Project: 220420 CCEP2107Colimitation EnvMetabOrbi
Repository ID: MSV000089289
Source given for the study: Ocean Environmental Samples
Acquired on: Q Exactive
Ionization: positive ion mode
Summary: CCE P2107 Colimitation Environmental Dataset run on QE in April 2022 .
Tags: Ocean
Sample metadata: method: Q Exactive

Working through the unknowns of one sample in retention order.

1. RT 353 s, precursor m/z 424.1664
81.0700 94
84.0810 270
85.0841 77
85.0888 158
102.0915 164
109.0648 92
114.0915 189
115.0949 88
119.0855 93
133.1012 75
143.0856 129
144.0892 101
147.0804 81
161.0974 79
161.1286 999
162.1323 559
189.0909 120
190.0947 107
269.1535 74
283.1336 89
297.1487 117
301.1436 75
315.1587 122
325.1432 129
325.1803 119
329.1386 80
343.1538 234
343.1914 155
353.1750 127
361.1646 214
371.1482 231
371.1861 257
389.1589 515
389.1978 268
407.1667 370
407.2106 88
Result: Small ions: 161.1286 C7H17N2O2+, 143.0856 C11H11+, 133.1012 C10H13+, 119.0855 C9H11+, 114.0915 C6H12NO+, 109.0648 C7H9O+, 102.0915 C5H12NO+, 84.0810 C5H10N+, 81.0700 C6H9+. Commonly read as 84.0810 (lysine or pipecolate immonium), though other structures fit.

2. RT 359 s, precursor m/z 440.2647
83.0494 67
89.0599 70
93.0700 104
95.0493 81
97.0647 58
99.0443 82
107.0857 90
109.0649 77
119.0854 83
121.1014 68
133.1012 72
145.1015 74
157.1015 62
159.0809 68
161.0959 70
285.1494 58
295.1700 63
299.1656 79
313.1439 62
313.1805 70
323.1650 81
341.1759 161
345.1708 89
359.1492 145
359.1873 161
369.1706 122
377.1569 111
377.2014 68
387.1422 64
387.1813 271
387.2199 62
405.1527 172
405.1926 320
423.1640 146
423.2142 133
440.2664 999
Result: Tentative composition C23H38NO7+. The call may need more than this one scan.

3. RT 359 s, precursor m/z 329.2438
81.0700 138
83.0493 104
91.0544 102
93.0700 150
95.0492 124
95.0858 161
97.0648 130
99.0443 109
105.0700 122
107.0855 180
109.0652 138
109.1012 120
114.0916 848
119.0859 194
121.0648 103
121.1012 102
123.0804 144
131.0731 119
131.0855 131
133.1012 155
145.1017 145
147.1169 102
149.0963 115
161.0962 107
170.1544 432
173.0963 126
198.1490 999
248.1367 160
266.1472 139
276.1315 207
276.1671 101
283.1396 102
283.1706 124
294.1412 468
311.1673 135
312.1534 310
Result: Likely formula C17H32N2O4 ([M+H]+, ion C17H33N2O4+). Likely class: Fatty Acyls. This scan alone may not settle the call.
Peaks:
81.0700 = C6H9+
83.0493 = C5H7O+
91.0544 = C7H7+
93.0700 = C7H9+
95.0492 = C6H7O+
95.0858 = C7H11+
97.0648 = C6H9O+
99.0443 = C5H7O2+
105.0700 = C8H9+
107.0855 = C8H11+
109.0652 = C7H9O+
109.1012 = C8H13+
114.0916 = C6H12NO+
119.0859 = C9H11+
121.0648 = C8H9O+
123.0804 = C8H11O+
131.0731 = C9H9N+•
131.0855 = C10H11+
133.1012 = C10H13+
145.1017 = C11H13+
147.1169 = C11H15+
149.0963 = C10H13O+
161.0962 = C11H13O+
170.1544 = C10H20NO+
173.0963 = C12H13O+
198.1490 = C11H20NO2+
Structure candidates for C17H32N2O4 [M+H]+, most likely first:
CCCCCNC(=O)CCCCC(=O)NCCCCCC(=O)O (in silico) (19%)
not listed (81%)

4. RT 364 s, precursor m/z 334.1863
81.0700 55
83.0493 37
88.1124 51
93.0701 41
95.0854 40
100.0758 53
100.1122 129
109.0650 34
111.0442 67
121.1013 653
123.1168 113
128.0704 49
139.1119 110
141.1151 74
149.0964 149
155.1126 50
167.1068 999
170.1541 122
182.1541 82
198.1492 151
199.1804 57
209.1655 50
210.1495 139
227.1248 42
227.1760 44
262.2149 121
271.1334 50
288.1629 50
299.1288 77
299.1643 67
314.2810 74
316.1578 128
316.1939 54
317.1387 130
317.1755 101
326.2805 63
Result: Likely formula C15H24O7 ([M+NH4]+, ion C15H28NO7+).
Peaks:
81.0700 = C6H9+
93.0701 = C7H9+
111.0442 = C6H7O2+
123.1168 = C9H15+
139.1119 = C9H15O+
149.0964 = C10H13O+
167.1068 = C10H15O2+
170.1541 = C10H20NO+
182.1541 = C11H20NO+
198.1492 = C11H20NO2+
210.1495 = C12H20NO2+

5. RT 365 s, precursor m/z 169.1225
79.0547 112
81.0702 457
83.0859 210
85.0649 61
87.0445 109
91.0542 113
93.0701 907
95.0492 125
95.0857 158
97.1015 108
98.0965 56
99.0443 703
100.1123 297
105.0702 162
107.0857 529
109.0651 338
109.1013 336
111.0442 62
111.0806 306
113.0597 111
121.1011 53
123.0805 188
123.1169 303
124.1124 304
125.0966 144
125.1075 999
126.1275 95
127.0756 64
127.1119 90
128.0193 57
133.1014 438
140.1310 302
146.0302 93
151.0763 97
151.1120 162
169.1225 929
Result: Likely formula C10H16O2 ([M+H]+, ion C10H17O2+).
Peaks:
79.0547 = C6H7+
81.0702 = C6H9+
83.0859 = C6H11+
85.0649 = C5H9O+
87.0445 = C4H7O2+
91.0542 = C7H7+
93.0701 = C7H9+
95.0492 = C6H7O+
95.0857 = C7H11+
97.1015 = C7H13+
99.0443 = C5H7O2+
105.0702 = C8H9+
107.0857 = C8H11+
109.0651 = C7H9O+
109.1013 = C8H13+
111.0442 = C6H7O2+
111.0806 = C7H11O+
113.0597 = C6H9O2+
123.0805 = C8H11O+
123.1169 = C9H15+
125.0966 = C8H13O+
127.0756 = C7H11O2+
133.1014 = C10H13+
151.1120 = C10H15O+
169.1225 = C10H17O2+ precursor
Structure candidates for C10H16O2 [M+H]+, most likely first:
Jasmine lactone, CCC=CCC1CCCC(=O)O1 (42%)
dec-7-ene-2,4-dione, CCC=CCCC(=O)CC(C)=O (4%)
8-methylnon-7-ene-2,4-dione, CC(=O)CC(=O)CCC=C(C)C (3%)
not listed (51%)

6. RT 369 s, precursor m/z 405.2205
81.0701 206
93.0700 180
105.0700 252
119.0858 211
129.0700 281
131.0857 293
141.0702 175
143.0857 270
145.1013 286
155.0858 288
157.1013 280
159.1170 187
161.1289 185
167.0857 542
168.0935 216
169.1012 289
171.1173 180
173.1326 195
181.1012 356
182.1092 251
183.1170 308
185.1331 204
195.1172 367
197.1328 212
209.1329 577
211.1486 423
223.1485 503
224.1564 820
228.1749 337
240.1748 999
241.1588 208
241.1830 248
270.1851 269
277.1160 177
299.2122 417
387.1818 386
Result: Small ions: 173.1326 C13H17+, 171.1173 C13H15+, 169.1012 C13H13+, 161.1289 C7H17N2O2+, 159.1170 C12H15+, 157.1013 C12H13+, 155.0858 C12H11+, 145.1013 C11H13+, 143.0857 C11H11+, 141.0702 C11H9+, 131.0857 C10H11+, 129.0700 C10H9+, 119.0858 C9H11+, 105.0700 C8H9+, 93.0700 C7H9+, 81.0701 C6H9+. Ranked ion formulas (unconfirmed): C22H33N2O3S+ (95% of fragment height).

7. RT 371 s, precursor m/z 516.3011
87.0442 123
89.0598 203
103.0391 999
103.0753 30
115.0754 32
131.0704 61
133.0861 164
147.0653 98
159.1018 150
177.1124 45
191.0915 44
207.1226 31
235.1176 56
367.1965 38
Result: Likely formula C22H42O12 ([M+NH4]+, ion C22H46NO12+). This scan alone may not settle the call.
Peaks:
87.0442 = C4H7O2+
89.0598 = C4H9O2+
103.0391 = C4H7O3+
131.0704 = C6H11O3+
133.0861 = C6H13O3+
147.0653 = C6H11O4+
159.1018 = C8H15O3+
177.1124 = C8H17O4+
191.0915 = C8H15O5+
235.1176 = C10H19O6+
Structure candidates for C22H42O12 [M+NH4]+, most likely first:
CCOC(=O)CCOCCOCCOCCOCCOCCOCCOCCOCC(=O)OC (5%)
COC(=O)COCCOCCOCCOCCOCCOCCOCCOCCOCC(C)=O (in silico) (4%)
COC(=O)CCCOCCOCCOCCOCCOCCOCCOCCOCC(=O)OC (in silico) (3%)
not listed (88%)

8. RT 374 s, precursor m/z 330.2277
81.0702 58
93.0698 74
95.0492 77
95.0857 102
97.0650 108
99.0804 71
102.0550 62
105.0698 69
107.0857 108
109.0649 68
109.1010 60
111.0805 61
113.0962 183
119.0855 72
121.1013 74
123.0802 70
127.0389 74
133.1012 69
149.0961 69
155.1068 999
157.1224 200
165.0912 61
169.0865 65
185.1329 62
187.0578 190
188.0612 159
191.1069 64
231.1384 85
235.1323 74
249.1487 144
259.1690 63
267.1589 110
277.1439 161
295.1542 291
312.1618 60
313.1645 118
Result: Likely formula C17H28O5 ([M+NH4]+, ion C17H32NO5+). This scan alone may not settle the call.
Peaks:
81.0702 = C6H9+
93.0698 = C7H9+
95.0492 = C6H7O+
95.0857 = C7H11+
97.0650 = C6H9O+
99.0804 = C6H11O+
105.0698 = C8H9+
107.0857 = C8H11+
109.0649 = C7H9O+
109.1010 = C8H13+
111.0805 = C7H11O+
113.0962 = C7H13O+
119.0855 = C9H11+
123.0802 = C8H11O+
127.0389 = C6H7O3+
133.1012 = C10H13+
149.0961 = C10H13O+
155.1068 = C9H15O2+
157.1224 = C9H17O2+
165.0912 = C10H13O2+
169.0865 = C9H13O3+
185.1329 = C14H17+
231.1384 = C15H19O2+
235.1323 = C14H19O3+
249.1487 = C15H21O3+
259.1690 = C17H23O2+
267.1589 = C15H23O4+

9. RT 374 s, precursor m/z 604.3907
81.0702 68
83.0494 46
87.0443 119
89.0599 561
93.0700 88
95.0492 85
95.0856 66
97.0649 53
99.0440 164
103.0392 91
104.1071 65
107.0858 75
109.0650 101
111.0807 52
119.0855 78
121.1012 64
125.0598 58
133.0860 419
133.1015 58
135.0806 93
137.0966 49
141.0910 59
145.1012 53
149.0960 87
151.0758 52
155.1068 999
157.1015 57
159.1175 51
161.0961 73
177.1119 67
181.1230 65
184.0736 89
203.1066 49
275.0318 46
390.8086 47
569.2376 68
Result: Likely formula C27H54O13 ([M+NH4]+, ion C27H58NO13+). This scan alone may not settle the call.
Peaks:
81.0702 = C6H9+
83.0494 = C5H7O+
87.0443 = C4H7O2+
89.0599 = C4H9O2+
93.0700 = C7H9+
95.0492 = C6H7O+
95.0856 = C7H11+
97.0649 = C6H9O+
99.0440 = C5H7O2+
103.0392 = C4H7O3+
107.0858 = C8H11+
109.0650 = C7H9O+
111.0807 = C7H11O+
119.0855 = C9H11+
125.0598 = C7H9O2+
133.0860 = C6H13O3+
133.1015 = C10H13+
135.0806 = C9H11O+
137.0966 = C9H13O+
141.0910 = C8H13O2+
145.1012 = C11H13+
149.0960 = C10H13O+
151.0758 = C9H11O2+
155.1068 = C9H15O2+
157.1015 = C12H13+
159.1175 = C12H15+
161.0961 = C11H13O+
177.1119 = C8H17O4+
181.1230 = C11H17O2+
203.1066 = C13H15O2+

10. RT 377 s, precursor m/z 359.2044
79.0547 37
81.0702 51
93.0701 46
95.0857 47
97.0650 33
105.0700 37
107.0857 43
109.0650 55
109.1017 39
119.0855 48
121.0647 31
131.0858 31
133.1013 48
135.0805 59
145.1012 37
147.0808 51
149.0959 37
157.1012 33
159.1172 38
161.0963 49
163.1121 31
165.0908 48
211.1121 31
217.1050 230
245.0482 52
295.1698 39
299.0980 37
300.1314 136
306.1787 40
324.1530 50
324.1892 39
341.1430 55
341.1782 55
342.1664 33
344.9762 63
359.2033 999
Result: Likely formula C16H32O7 ([M+Na]+, ion C16H32NaO7+). This ion alone may not settle the call.
Peaks:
79.0547 = C6H7+
81.0702 = C6H9+
93.0701 = C7H9+
95.0857 = C7H11+
97.0650 = C6H9O+
105.0700 = C8H9+
107.0857 = C8H11+
109.0650 = C7H9O+
109.1017 = C8H13+
119.0855 = C9H11+
121.0647 = C8H9O+
131.0858 = C10H11+
133.1013 = C10H13+
135.0805 = C9H11O+
145.1012 = C11H13+
147.0808 = C10H11O+
149.0959 = C10H13O+
157.1012 = C12H13+
159.1172 = C12H15+
161.0963 = C11H13O+
163.1121 = C11H15O+
165.0908 = C10H13O2+
217.1050 = C8H18NaO5+
359.2033 = C16H32NaO7+ precursor

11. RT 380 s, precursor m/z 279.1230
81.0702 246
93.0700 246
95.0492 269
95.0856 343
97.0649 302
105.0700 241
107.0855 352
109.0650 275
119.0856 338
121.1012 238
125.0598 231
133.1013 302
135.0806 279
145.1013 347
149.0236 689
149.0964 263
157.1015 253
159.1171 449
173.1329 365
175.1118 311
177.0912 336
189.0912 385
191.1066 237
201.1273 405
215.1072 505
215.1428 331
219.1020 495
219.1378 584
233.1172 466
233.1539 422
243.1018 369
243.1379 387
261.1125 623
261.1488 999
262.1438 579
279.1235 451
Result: Ion formula C15H19O5+; adduct and structure open.
Peaks:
81.0702 = C6H9+
93.0700 = C7H9+
95.0492 = C6H7O+
95.0856 = C7H11+
97.0649 = C6H9O+
105.0700 = C8H9+
107.0855 = C8H11+
109.0650 = C7H9O+
119.0856 = C9H11+
125.0598 = C7H9O2+
133.1013 = C10H13+
135.0806 = C9H11O+
145.1013 = C11H13+
149.0236 = C8H5O3+
149.0964 = C10H13O+
157.1015 = C12H13+
159.1171 = C12H15+
173.1329 = C13H17+
175.1118 = C12H15O+
177.0912 = C11H13O2+
189.0912 = C12H13O2+
191.1066 = C12H15O2+
201.1273 = C14H17O+
215.1072 = C14H15O2+
219.1020 = C13H15O3+
233.1172 = C14H17O3+
243.1018 = C15H15O3+
261.1125 = C15H17O4+
279.1235 = C15H19O5+ precursor

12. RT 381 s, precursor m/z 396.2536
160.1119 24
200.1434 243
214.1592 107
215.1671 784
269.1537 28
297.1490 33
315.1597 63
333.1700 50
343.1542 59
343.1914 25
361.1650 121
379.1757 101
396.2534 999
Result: Ranked ion formulas (unconfirmed): C25H34NO3+ (60% of fragment height).

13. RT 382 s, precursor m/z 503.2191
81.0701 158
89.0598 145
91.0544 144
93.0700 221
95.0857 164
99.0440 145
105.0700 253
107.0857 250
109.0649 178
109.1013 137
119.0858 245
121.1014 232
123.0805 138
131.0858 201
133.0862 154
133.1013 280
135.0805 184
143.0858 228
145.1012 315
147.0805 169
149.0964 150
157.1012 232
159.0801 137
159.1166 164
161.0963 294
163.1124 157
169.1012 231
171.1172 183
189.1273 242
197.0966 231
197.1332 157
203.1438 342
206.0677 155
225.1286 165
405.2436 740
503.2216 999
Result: Mass differences fit H3PO4 to 405.2436. Small ions: 171.1172 C13H15+, 169.1012 C13H13+, 159.1166 C12H15+, 159.0801 C11H11O+, 157.1012 C12H13+, 149.0964 C10H13O+, 145.1012 C11H13+, 143.0858 C11H11+, 135.0805 C9H11O+, 133.1013 C10H13+, 133.0862 C6H13O3+, 131.0858 C10H11+, 123.0805 C8H11O+, 119.0858 C9H11+, 109.1013 C8H13+, 109.0649 C7H9O+, 107.0857 C8H11+, 105.0700 C8H9+, 99.0440 C5H7O2+, 95.0857 C7H11+, 93.0700 C7H9+, 91.0544 C7H7+, 89.0598 C4H9O2+, 81.0701 C6H9+. Commonly read as 133.0862 (polyethylene glycol unit), 91.0544 (benzyl or tropylium), 89.0598 (polyethylene glycol unit), though other structures fit. Ranked ion formulas (unconfirmed): C27H36O7P+ (100% of fragment height).

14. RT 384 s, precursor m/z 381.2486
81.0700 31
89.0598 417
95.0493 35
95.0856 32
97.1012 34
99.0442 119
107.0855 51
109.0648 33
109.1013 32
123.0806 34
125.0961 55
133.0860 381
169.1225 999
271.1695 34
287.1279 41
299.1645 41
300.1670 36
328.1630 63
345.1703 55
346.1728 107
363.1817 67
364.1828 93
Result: Tentative composition C18H37O8+.
Peaks:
89.0598 = C4H9O2+
99.0442 = C5H7O2+
107.0855 = C8H11+
125.0961 = C8H13O+
133.0860 = C6H13O3+
169.1225 = C10H17O2+

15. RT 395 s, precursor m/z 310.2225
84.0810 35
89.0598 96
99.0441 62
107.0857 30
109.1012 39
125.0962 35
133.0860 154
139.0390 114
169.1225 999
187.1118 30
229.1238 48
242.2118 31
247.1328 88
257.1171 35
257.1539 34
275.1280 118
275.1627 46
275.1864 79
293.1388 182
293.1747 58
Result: Tentative composition C14H32NO6+.
Peaks:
89.0598 = C4H9O2+
99.0441 = C5H7O2+
133.0860 = C6H13O3+
139.0390 = C7H7O3+
169.1225 = C10H17O2+
275.1864 = C14H27O5+

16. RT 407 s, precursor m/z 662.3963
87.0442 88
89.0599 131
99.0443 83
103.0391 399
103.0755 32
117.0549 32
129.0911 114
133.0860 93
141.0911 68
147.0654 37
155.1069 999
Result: Likely formula C29H56O15 ([M+NH4]+, ion C29H60NO15+). Likely class: Carboxylic acids and derivatives. This scan alone may not settle the call.
Peaks:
87.0442 = C4H7O2+
89.0599 = C4H9O2+
99.0443 = C5H7O2+
103.0391 = C4H7O3+
129.0911 = C7H13O2+
133.0860 = C6H13O3+
141.0911 = C8H13O2+
155.1069 = C9H15O2+
Structure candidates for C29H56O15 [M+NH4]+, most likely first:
COC(=O)COCCOCCOCCOCCOCCOCCOCCOCCOCCOCCOCC(=O)OC(C)(C)C (15%)
CC(C)(C)OC(=O)COCCOCCOCCOCCOCCOCCOCCOCCOCCOCCOCCC(=O)O (4%)
C=COCCOCCOCCOCCOCCOCCOCCOCCOCCOCCOCCOCCOCC(=O)OC (3%)
not listed (78%)
